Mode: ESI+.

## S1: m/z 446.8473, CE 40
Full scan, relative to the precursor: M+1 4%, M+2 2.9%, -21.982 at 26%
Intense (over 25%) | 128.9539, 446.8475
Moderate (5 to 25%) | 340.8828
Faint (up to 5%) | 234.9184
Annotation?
Reads as inorganic or metal-containing ion. (p = 0.80). Retention 16.1 min.

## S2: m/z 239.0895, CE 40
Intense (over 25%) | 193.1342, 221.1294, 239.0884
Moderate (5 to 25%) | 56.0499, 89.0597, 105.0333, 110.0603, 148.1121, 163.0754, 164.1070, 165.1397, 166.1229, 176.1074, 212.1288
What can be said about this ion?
Ion formula C10H16NaO5+; adduct and structure open. This ion alone may not settle the call. The spectrum may be mixed. Retention 16.1 min.

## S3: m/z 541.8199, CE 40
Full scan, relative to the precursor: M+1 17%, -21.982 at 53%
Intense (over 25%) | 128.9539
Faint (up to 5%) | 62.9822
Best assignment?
Reads as inorganic or metal-containing ion. (p = 0.65). Retention 16.1 min.

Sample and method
Mass spectrometer: Thermo Q Exactive HF-X Orbitrap
Study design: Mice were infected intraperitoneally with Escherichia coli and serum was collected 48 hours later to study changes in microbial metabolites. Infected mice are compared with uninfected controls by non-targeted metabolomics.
Run details: run type: pooled QC; method: positive ion data-dependent MS/MS; chromatography: HILIC; SeQuant ZIC- pHILIC (150 x 2.1mm,5um); material: Blood (serum)
Dataset: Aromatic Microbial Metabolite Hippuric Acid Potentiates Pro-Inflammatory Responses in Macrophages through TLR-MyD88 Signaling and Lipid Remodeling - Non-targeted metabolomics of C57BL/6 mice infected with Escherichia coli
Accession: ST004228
